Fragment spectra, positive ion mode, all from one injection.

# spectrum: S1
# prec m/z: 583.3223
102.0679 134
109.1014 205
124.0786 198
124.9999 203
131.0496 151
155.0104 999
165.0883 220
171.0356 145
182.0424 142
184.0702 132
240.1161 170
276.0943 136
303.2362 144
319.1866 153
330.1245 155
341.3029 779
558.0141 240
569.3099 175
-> Best ion formula, uncertain: C27H52O11P+. A better scan would help confirm this. RT = 9.3 min.
Fragment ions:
  569.3099 = C26H50O11P+ (CH2 lost)
  341.3029 = C21H41O3+
  319.1866 = C19H27O4+
  155.0104 = C3H8O5P+
  131.0496 = C9H7O+
  124.9999 = C2H6O4P+
  109.1014 = C8H13+

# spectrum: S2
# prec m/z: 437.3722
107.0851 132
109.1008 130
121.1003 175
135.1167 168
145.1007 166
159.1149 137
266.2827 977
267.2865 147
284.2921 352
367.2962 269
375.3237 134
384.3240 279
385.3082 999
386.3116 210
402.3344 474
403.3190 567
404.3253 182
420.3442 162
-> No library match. Candidate ion formulas, none certain: C26H49N2O3+, score 0.82. If right, neutral C26H48N2O3, [M+H]+. Assuming C26H49N2O3+: fragments: 420.3442 C26H46NO3+, 402.3344 C26H44NO2+, 384.3240 C26H42NO+, 375.3237 C25H43O2+, 367.2962 C21H39N2O3+, 284.2921 C18H38NO+, 266.2827 C18H36N+, 159.1149 C12H15+, 145.1007 C11H13+, 135.1167 C10H15+, 121.1003 C9H13+, 109.1008 C8H13+, 107.0851 C8H11+. Neutral losses: NH3 to 420.3442, H2O + NH3 to 402.3344. RT = 9.0 min

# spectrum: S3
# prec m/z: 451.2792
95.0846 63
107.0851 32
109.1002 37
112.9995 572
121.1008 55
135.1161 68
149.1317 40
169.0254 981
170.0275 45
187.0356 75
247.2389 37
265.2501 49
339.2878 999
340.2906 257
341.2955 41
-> Tentatively CCCCCCCCC=CCCCCCCCC(=O)OCC(O)COP(=O)(O)OC or a related isomer (C22H43O7P, [M+H]+). Likely class: Glycerophospholipids. RT = 9.7 min.
Candidates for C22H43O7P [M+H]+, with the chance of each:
  CCCCCCCCC=CCCCCCCCC(=O)OCC(O)COP(=O)(O)OC: 0.53
  CCCCCCCCC=CCCCCCCCC(=O)OC(CO)COP(=O)(O)OC: 0.08
  not listed: 0.39
Fragment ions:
  339.2878 = C21H39O3+
  265.2501 = C18H33O+
  187.0356 = C4H12O6P+
  169.0254 = C4H10O5P+
  135.1161 = C10H15+
  121.1008 = C9H13+
  112.9995 = CH6O4P+
  95.0846 = C7H11+

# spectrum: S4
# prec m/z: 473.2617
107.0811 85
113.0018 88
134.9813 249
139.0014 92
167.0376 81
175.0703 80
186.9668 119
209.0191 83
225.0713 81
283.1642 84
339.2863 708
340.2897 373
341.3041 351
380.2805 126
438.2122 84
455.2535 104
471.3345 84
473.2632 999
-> Tentatively CCCCCCCCC=CCCCCCCCC(=O)OCC(O)COP(=O)(O)OC or a related isomer (C22H43O7P, [M+Na]+). Likely class: Glycerophospholipids. A better scan would help confirm this. RT = 10.2 min.
Candidates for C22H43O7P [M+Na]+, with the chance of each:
  CCCCCCCCC=CCCCCCCCC(=O)OCC(O)COP(=O)(O)OC: 0.51
  CCCCCCCCC=CCCCCCCCC(=O)OC(CO)COP(=O)(O)OC: 0.05
  (2-methoxy-3-phosphonooxypropyl) (Z)-octadec-9-enoate, CCCCCCCCC=CCCCCCCCC(=O)OCC(COP(=O)(O)O)OC: 0.03
  not listed: 0.41
Fragment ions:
  473.2632 = C22H43NaO7P+ (precursor)
  455.2535 = C22H41NaO6P+ (H2O lost)
  341.3041 = C21H41O3+
  283.1642 = C12H28O5P+
  134.9813 = CH5NaO4P+

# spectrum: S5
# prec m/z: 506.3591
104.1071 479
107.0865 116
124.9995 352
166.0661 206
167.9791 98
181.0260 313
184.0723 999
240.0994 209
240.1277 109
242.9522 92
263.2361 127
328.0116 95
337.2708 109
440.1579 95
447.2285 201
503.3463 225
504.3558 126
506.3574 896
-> Ion formula C26H53NO6P+; adduct and structure open. Likely class: Glycerophospholipids. RT = 9.2 min.
Fragment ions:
  337.2708 = C21H37O3+
  263.2361 = C18H31O+
  184.0723 = C5H15NO4P+
  181.0260 = C5H10O5P+
  124.9995 = C2H6O4P+
  107.0865 = C8H11+
  104.1071 = C5H14NO+

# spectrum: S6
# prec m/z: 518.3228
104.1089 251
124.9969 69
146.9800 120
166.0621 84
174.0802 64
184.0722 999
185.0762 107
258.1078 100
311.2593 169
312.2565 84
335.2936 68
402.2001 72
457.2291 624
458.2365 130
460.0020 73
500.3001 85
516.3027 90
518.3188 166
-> A weak lead: LPC 18:3, C26H48NO7P, [M+H]+. RT = 8.2 min.
Fragment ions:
  518.3188 = C26H49NO7P+ (precursor)
  402.2001 = C19H33NO6P+
  335.2936 = C22H39O2+
  311.2593 = C19H35O3+
  258.1078 = C8H21NO6P+
  184.0722 = C5H15NO4P+
  166.0621 = C5H13NO3P+

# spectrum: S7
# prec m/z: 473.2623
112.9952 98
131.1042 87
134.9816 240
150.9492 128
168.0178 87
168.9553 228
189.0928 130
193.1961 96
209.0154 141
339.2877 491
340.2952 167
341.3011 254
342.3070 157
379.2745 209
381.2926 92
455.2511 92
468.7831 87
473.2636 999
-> Ion formula C22H43NaO7P+; adduct and structure open. A better scan would help confirm this. RT = 10.2 min

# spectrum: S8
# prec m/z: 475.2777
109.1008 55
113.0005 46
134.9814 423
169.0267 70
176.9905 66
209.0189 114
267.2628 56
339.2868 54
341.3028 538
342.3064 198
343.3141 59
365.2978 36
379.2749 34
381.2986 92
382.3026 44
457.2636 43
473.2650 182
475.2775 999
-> Tentatively CCCCCCCCCCCCCCCCCC(=O)OCC(O)COP(=O)(O)OC or a related isomer (C22H45O7P, [M+Na]+). Likely class: Glycerophospholipids. RT = 10.4 min.
Candidates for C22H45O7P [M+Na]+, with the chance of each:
  CCCCCCCCCCCCCCCCCC(=O)OCC(O)COP(=O)(O)OC: 0.67
  not listed: 0.33
Fragment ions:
  475.2775 = C22H45NaO7P+ (precursor)
  457.2636 = C22H43NaO6P+ (H2O lost)
  381.2986 = C21H42NaO4+ (CH3O3P lost)
  341.3028 = C21H41O3+
  176.9905 = C3H7NaO5P+
  134.9814 = CH5NaO4P+
  109.1008 = C8H13+

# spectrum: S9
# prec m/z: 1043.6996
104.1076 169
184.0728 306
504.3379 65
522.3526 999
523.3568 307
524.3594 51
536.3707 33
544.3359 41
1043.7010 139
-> Ion formula C52H105N2O14P2+; adduct and structure open. Some main peaks are unassigned, so the spectrum may be mixed. RT = 9.0 min

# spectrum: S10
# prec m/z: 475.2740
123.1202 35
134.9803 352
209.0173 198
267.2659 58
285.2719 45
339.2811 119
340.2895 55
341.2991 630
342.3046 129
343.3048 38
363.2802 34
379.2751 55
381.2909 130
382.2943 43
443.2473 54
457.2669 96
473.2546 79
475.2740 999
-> Likely formula C22H45O7P ([M+Na]+, ion C22H45NaO7P+). Likely class: Glycerophospholipids. RT = 10.4 min.
Candidates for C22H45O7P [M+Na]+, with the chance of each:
  CCCCCCCCCCCCCCCCCC(=O)OCC(O)COP(=O)(O)OC: 0.50
  CCCCCCCCCCCCCCCCCC(=O)OC(CO)COP(=O)(O)OC (in silico): 0.04
  not listed: 0.46
Fragment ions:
  475.2740 = C22H45NaO7P+ (precursor)
  457.2669 = C22H43NaO6P+ (H2O lost)
  267.2659 = C18H35O+
  209.0173 = C4H11NaO6P+
  134.9803 = CH5NaO4P+

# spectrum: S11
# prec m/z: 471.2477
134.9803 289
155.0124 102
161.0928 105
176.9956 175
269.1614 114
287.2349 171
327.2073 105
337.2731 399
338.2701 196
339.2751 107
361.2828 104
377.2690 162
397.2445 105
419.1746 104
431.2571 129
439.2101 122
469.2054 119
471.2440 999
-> Best ion formula, uncertain: C22H41NaO7P+. Another ion of the same compound would help confirm this. RT = 9.2 min

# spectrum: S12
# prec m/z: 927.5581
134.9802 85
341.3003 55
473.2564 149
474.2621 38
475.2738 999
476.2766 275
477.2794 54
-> Best ion formula, uncertain: C44H90NaO14P2+. Likely class: Glycerophospholipids. RT = 10.5 min.
Fragment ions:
  134.9802 = CH5NaO4P+

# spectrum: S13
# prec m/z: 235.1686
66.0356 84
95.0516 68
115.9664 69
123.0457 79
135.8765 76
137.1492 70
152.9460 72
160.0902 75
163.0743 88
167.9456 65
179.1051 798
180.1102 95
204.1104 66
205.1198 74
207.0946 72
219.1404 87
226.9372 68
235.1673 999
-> Likely formula C15H22O2 ([M+H]+, ion C15H23O2+). RT = 8.8 min.
Fragment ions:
  235.1673 = C15H23O2+ (precursor)
  205.1198 = C13H17O2+ (C2H6 lost)
  179.1051 = C11H15O2+ (C4H8 lost)
  163.0743 = C10H11O2+ (C5H12 lost)

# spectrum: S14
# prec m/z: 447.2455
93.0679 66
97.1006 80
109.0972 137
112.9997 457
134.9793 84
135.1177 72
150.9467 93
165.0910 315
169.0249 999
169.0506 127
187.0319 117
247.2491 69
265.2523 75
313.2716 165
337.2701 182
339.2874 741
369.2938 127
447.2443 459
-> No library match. No confident formula. Fragments with one fitting formula: 97.1006 C7H13+. RT = 10.0 min

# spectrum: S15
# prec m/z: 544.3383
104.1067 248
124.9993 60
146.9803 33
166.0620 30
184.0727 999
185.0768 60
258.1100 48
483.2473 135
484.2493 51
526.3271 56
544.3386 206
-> Likely the lipid LPC 20:4 (C28H50NO7P, [M+H]+). RT = 8.5 min.
Fragment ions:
  544.3386 = C28H51NO7P+ (precursor)
  526.3271 = C28H49NO6P+ (H2O lost)
  184.0727 = C5H15NO4P+
  124.9993 = C2H6O4P+
  104.1067 = C5H14NO+

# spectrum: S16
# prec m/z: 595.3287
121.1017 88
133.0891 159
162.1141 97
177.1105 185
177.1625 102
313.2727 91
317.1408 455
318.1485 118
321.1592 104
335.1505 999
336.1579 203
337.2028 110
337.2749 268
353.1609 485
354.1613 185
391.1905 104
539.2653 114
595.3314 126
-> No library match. No confident formula. Neutral losses: C4H8 to 539.2653. Fragments with one fitting formula: 121.1017 C9H13+. RT = 8.4 min

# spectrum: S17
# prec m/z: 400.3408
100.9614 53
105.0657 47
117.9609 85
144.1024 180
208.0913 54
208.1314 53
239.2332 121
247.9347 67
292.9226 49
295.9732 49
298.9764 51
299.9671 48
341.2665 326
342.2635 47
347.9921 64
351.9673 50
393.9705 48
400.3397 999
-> Ion formula C23H46NO4+; adduct and structure open. RT = 9.2 min

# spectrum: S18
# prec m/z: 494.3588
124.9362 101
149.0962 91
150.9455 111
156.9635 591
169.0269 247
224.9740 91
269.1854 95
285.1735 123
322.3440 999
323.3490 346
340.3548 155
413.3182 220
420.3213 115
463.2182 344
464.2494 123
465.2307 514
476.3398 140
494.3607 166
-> Ion formula C25H53NO6P+; adduct and structure open. A better scan would help confirm this. RT = 10.4 min

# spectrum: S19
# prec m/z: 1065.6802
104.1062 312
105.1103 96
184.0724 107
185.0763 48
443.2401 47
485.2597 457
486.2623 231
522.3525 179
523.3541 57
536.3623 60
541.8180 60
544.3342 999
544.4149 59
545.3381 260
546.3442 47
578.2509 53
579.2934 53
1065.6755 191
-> Ion formula C52H104N2NaO14P2+; adduct and structure open. Some main peaks are unassigned, so the spectrum may be mixed. RT = 9.0 min

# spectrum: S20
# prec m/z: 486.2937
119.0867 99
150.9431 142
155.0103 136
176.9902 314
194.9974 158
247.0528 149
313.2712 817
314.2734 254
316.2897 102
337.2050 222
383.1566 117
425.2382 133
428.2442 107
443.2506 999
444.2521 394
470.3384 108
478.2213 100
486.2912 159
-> A weak lead: LPE O-18:2, C23H46NO6P, [M+Na]+. RT = 9.1 min.
Fragment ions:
  486.2912 = C23H46NNaO6P+ (precursor)
  443.2506 = C21H41NaO6P+ (C2H5N lost)
  425.2382 = C21H39NaO5P+ (C2H7NO lost)
  313.2712 = C19H37O3+
  176.9902 = C3H7NaO5P+
  150.9431 = C2O6P+

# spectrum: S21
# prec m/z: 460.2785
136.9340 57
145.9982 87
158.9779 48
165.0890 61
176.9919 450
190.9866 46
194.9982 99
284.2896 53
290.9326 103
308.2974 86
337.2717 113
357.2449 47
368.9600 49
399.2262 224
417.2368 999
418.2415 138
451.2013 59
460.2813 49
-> A weak lead: LPE O-16:1, C21H44NO6P, [M+Na]+. RT = 8.9 min.
Fragment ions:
  460.2813 = C21H44NNaO6P+ (precursor)
  417.2368 = C19H39NaO6P+ (C2H5N lost)
  399.2262 = C19H37NaO5P+ (C2H7NO lost)
  337.2717 = C19H38NaO3+
  176.9919 = C3H7NaO5P+

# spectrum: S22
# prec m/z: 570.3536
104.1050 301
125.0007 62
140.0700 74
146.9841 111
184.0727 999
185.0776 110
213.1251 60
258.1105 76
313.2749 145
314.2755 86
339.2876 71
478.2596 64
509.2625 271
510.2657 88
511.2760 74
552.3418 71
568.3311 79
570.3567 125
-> A weak lead: LPC 22:5, C30H52NO7P, [M+H]+. RT = 8.8 min.
Fragment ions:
  570.3567 = C30H53NO7P+ (precursor)
  552.3418 = C30H51NO6P+ (H2O lost)
  511.2760 = C27H44O7P+ (C3H9N lost)
  339.2876 = C21H39O3+
  184.0727 = C5H15NO4P+
  146.9841 = C4H4O4P+
  140.0700 = C7H10NO2+
  125.0007 = C2H6O4P+

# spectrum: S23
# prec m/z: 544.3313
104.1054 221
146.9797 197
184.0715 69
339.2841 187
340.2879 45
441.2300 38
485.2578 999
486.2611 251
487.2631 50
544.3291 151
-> Likely the lipid LPC 18:1 (C26H52NO7P, [M+Na]+). A better scan would help confirm this. RT = 8.9 min.
Fragment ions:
  544.3291 = C26H52NNaO7P+ (precursor)
  485.2578 = C23H43NaO7P+ (C3H9N lost)
  339.2841 = C19H40NaO3+
  104.1054 = C5H14NO+

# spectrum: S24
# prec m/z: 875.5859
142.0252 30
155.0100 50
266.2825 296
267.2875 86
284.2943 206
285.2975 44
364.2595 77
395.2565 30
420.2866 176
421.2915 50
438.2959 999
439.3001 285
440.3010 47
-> Best ion formula, uncertain: C42H89N2O12P2+. RT = 8.9 min.
Fragment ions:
  284.2943 = C18H38NO+
  266.2825 = C18H36N+
  155.0100 = C3H8O5P+

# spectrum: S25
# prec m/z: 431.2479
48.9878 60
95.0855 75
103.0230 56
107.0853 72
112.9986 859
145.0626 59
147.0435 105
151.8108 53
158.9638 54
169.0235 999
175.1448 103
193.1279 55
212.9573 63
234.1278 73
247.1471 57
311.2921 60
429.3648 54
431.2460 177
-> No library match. No confident formula. Fragments with one fitting formula: 107.0853 C8H11+, 95.0855 C7H11+. RT = 10.3 min

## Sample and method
Sample origin: Homo sapiens
MS platform: maXis
Sample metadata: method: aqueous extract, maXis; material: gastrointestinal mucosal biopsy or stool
Project: Human dataset
Keywords: Human, Gastrointestinal tract
